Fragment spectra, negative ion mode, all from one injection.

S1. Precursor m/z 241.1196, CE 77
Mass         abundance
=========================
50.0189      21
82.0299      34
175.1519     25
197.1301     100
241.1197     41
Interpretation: Ion C11H17N2O4-, likely [M-H]- of C11H18N2O4; structure open. (p = 0.83) The spectrum may be mixed. RT 3.1 min.
Structure candidates for C11H18N2O4 [M-H]-, most likely first: Pyroglutamylleucine, CC(C)CC(NC(=O)C1CCC(=O)N1)C(=O)O 0.42; PyroglutamylIsoleucine, CCC(C)C(NC(=O)C1CCC(=O)N1)C(=O)O 0.04; CC=C(NC(=O)C(NC=O)C(C)CC)C(=O)O (in silico) 0.03; something else 0.51
Annotated peaks: m/z 241.1197 C11H17N2O4- (precursor); m/z 197.1301 C10H17N2O2-; m/z 82.0299 C4H4NO-

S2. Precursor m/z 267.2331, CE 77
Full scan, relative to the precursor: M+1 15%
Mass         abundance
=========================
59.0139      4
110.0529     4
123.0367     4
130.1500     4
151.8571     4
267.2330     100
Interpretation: Tentative composition C17H31O2-. RT 3.2 min.

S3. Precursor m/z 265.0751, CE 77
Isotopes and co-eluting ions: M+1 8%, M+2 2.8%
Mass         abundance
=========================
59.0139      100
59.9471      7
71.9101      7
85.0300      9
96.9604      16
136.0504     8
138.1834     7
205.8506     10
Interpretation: Ion C10H17O6S-, likely [M-H]- of C10H18O6S; structure open. This scan alone may not settle the call. (p = 0.76). RT 3.1 min.
Annotated peaks: m/z 96.9604 HO4S-; m/z 85.0300 C4H5O2-; m/z 59.0139 C2H3O2-

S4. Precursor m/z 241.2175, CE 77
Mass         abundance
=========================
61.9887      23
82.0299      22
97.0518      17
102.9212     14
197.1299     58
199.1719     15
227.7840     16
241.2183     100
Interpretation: Tentative composition C15H29O2-. The spectrum may be mixed. RT 3.2 min.

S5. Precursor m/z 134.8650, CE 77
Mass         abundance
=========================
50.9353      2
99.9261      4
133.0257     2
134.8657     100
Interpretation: Reads as inorganic or metal-containing ion. This scan alone may not settle the call. (p = 0.78) The spectrum may be mixed. RT 3.2 min.

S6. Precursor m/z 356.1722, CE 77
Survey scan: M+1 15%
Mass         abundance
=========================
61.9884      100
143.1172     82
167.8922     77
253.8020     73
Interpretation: Tentative composition C17H26NO7-. This scan alone may not settle the call. Some main peaks are unassigned, so the spectrum may be mixed. RT 3.2 min.

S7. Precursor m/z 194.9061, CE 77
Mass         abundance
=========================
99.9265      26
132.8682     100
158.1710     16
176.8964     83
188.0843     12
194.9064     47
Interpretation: Reads as inorganic or metal-containing ion. This scan alone may not settle the call. (p = 0.78) The spectrum may be mixed. RT 3.2 min.

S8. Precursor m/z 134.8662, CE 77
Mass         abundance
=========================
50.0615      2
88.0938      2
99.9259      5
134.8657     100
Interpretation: Reads as inorganic or metal-containing ion. This scan alone may not settle the call. (p = 0.78) The spectrum may be mixed. RT 3.3 min.

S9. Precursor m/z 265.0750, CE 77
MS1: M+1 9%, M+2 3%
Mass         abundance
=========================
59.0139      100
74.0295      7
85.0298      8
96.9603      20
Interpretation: Tentative composition C10H17O6S-. This scan alone may not settle the call. (p = 0.86). RT 3.3 min.
Annotated peaks: m/z 96.9603 HO4S-; m/z 85.0298 C4H5O2-; m/z 59.0139 C2H3O2-

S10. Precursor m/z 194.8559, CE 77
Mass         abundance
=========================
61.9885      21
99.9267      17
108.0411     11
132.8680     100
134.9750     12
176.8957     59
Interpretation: Reads as inorganic or metal-containing ion. This scan alone may not settle the call. (p = 0.78). RT 3.2 min.

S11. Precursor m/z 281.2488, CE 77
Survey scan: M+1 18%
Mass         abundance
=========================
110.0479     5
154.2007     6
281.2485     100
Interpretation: The ion is C18H33O2-. This scan alone may not settle the call. RT 3.2 min.

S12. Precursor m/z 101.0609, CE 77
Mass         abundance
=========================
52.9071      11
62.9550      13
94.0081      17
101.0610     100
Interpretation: Tentative composition C5H9O2-. RT 3.2 min.

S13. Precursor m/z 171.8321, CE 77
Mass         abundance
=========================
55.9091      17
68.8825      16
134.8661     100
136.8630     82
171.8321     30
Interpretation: Reads as inorganic or metal-containing ion. (p = 0.65) The spectrum may be mixed. RT 3.2 min.

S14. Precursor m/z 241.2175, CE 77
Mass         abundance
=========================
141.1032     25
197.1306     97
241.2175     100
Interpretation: Tentative composition C15H29O2-. The spectrum may be mixed. RT 3.2 min.

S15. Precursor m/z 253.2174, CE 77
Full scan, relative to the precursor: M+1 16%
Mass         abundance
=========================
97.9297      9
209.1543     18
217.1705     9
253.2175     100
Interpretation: The ion is C16H29O2-. Possibly formed in the source. RT 3.2 min.

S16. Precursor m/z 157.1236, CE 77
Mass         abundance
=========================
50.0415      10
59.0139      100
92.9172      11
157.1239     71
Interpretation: Ion C9H17O2-, likely [M-H]- of C9H18O2; structure open. (p = 0.83) The spectrum may be mixed. RT 3.2 min.
Structure candidates for C9H18O2 [M-H]-, most likely first: Heptyl acetate, CCCCCCCOC(C)=O 0.28; something else 0.72
Annotated peaks: m/z 157.1239 C9H17O2- (precursor); m/z 59.0139 C2H3O2-

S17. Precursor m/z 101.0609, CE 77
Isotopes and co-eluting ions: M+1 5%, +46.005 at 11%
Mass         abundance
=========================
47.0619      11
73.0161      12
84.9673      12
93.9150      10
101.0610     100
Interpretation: The ion is C5H9O2-. RT 3.3 min.

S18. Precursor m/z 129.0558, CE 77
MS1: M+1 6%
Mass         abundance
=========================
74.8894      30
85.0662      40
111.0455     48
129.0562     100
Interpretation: Ion C6H9O3-, likely [M-H]- of C6H10O3; structure open. (p = 0.75). RT 3.2 min.
Structure candidates for C6H10O3 [M-H]-, most likely first: 6-Oxohexanoic acid, O=CCCCCC(=O)O 0.28; 3-Oxohexanoic acid, CCCC(=O)CC(=O)O 0.12; 2-methyl-3-oxopentanoic acid, CCC(=O)C(C)C(=O)O 0.11; something else 0.49
Annotated peaks: m/z 129.0562 C6H9O3- (precursor); m/z 111.0455 C6H7O2-; m/z 85.0662 C5H9O-

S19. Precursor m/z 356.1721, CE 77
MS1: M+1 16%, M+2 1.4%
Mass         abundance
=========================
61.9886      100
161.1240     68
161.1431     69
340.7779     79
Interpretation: Tentative composition C17H26NO7-. This scan alone may not settle the call. (p = 0.81). RT 3.2 min.

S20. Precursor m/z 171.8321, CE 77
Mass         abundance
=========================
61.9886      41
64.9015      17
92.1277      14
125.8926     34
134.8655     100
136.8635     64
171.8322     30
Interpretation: Reads as inorganic or metal-containing ion. (p = 0.80). RT 3.2 min.

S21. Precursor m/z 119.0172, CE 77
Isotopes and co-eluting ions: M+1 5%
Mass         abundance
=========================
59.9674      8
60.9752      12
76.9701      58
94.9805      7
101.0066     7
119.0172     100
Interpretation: Tentative composition C4H7O2S-. Likely class: Sulfonyls. (p = 0.51). RT 3.2 min.
Annotated peaks: m/z 119.0172 C4H7O2S- (precursor); m/z 101.0066 C4H5OS-; m/z 76.9701 CHO2S-; m/z 60.9752 CHOS-

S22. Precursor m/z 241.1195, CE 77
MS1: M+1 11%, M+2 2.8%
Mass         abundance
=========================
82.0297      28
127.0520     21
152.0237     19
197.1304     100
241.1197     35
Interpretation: Tentatively Pyroglutamylleucine, CC(C)CC(NC(=O)C1CCC(=O)N1)C(=O)O or a related isomer (C11H18N2O4, [M-H]-). Likely class: Carboxylic acids and derivatives. (p = 0.56). RT 3.3 min.
Structure candidates for C11H18N2O4 [M-H]-, most likely first: Pyroglutamylleucine, CC(C)CC(NC(=O)C1CCC(=O)N1)C(=O)O 0.56; CC(C)CC1NC(=O)C(CCC(=O)O)NC1=O 0.07; PyroglutamylIsoleucine, CCC(C)C(NC(=O)C1CCC(=O)N1)C(=O)O 0.06; something else 0.31
Annotated peaks: m/z 241.1197 C11H17N2O4- (precursor); m/z 197.1304 C10H17N2O2-; m/z 152.0237 C6H4N2O3-•; m/z 127.0520 C5H7N2O2-; m/z 82.0297 C4H4NO-

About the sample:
Source: Escherichia coli
Acquired on: Thermo Orbitrap Exploris 240
Treatment: untreated growth control
Strain: clinical isolate
Time: 4 h
Material: bacterial cell pellet
Data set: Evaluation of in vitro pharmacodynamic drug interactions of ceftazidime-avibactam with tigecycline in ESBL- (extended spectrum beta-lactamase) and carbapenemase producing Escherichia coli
